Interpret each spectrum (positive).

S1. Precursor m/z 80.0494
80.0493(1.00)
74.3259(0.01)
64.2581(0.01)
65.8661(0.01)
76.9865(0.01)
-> The ion is C5H6N+. May be an in-source fragment. RT = 8.0 min Energy setting: 40.

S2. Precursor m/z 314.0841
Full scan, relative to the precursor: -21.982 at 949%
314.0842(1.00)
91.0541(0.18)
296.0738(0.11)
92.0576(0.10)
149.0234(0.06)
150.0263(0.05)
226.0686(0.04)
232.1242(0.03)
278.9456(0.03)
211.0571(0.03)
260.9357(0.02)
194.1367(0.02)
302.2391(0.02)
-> Best ion formula, uncertain: C11H17NNaO8+. Another ion of the same compound would help confirm this. Estimated probability 0.54. RT = 8.0 min Energy setting: 40.
Peak formulas, by exact mass: 91.0541: C7H7+; 149.0234: C8H5O3+; 211.0571: C8H12NaO5+; 226.0686: C8H13NNaO5+; 296.0738: C11H15NNaO7+; 314.0842: C11H17NNaO8+ precursor

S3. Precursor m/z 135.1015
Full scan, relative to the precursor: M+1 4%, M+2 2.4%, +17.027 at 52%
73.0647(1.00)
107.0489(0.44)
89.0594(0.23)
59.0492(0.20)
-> [M+H]+ of C6H14O3; a weak lead is 2-(2-Ethoxyethoxy)ethanol, CCOCCOCCO or something close to it. Likely class: Organooxygen compounds. Estimated probability 0.52. RT = 8.0 min Energy setting: 40.
Possible structures for C6H14O3 [M+H]+ (probability): 2-(2-Ethoxyethoxy)ethanol, CCOCCOCCO, p=0.46; not listed, p=0.54
Peak formulas, by exact mass: 59.0492: C3H7O+; 73.0647: C4H9O+; 89.0594: C4H9O2+

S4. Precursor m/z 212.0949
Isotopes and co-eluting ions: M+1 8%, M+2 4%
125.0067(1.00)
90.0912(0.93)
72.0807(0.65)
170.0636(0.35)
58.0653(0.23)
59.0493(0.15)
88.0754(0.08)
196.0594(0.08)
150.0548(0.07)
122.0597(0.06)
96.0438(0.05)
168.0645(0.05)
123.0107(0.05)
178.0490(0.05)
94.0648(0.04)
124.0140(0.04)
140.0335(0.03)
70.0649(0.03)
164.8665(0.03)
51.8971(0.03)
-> C7H18NO4S+; most likely C7H17NO4S as [M+H]+. No structure assigned. Likely class: Organic sulfonic acids and derivatives. Estimated probability 0.73. RT = 8.1 min Energy setting: 40.
Possible structures for C7H17NO4S [M+H]+ (probability): C[N+](C)(CCO)CCCS(=O)(=O)[O-], p=0.33; CCN(CCO)CCCS(=O)(=O)O (in silico), p=0.04; not listed, p=0.63
Peak formulas, by exact mass: 58.0653: C3H8N+; 59.0493: C3H7O+; 72.0807: C4H10N+; 88.0754: C4H10NO+; 90.0912: C4H12NO+; 94.0648: C6H8N+; 96.0438: C5H6NO+; 122.0597: C7H8NO+; 123.0107: C3H7O3S+

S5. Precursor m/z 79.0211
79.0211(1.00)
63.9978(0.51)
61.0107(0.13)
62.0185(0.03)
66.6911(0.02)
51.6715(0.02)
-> Likely Dimethyl sulfoxide, C[S+](C)[O-] or a close isomer (C2H6OS, [M+H]+). Estimated probability 0.87. RT = 8.1 min Energy setting: 40.
Possible structures for C2H6OS [M+H]+ (probability): Dimethyl sulfoxide, C[S+](C)[O-], p=0.45; not listed, p=0.55
Peak formulas, by exact mass: 61.0107: C2H5S+; 79.0211: C2H7OS+ precursor

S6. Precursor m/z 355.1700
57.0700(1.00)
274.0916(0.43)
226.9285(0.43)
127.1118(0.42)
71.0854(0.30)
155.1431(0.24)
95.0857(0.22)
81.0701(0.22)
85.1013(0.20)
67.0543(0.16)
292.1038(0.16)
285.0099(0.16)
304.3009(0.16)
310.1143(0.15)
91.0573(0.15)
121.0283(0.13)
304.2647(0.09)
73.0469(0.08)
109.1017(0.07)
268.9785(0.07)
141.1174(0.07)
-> Small ions: 155.1431 C10H19O+, 127.1118 C8H15O+, 95.0857 C7H11+, 85.1013 C6H13+, 81.0701 C6H9+, 71.0854 C5H11+, 67.0543 C5H7+, 57.0700 C4H9+. The spectrum may be mixed. RT = 8.1 min Energy setting: 40.

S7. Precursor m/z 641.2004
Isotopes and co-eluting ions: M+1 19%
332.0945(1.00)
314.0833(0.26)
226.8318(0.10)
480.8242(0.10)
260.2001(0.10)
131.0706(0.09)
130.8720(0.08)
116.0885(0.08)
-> Tentatively N-acetylneuraminate, CC(=O)NC1C(O)CC(O)(C(=O)O)OC1C(O)C(O)CO (C11H19NO9, [2M+Na]+). Likely class: Organooxygen compounds. Another ion of the same compound would help confirm this. Estimated probability 0.57. RT = 8.1 min Energy setting: 40.
Peak formulas, by exact mass: 131.0706: C6H11O3+; 260.2001: C17H26NO+; 314.0833: C11H17NNaO8+; 332.0945: C11H19NNaO9+

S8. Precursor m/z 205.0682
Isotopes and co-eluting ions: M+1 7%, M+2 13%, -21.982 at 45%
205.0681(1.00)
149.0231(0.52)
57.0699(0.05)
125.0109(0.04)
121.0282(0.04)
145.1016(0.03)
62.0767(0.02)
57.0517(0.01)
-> The ion is C6H14NaO6+. Another ion of the same compound would help confirm this. RT = 8.1 min Energy setting: 40.

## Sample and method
MS platform: Thermo Q Exactive HF-X Orbitrap
Run type: pooled QC
Method: data-dependent MS/MS, positive mode
Sample: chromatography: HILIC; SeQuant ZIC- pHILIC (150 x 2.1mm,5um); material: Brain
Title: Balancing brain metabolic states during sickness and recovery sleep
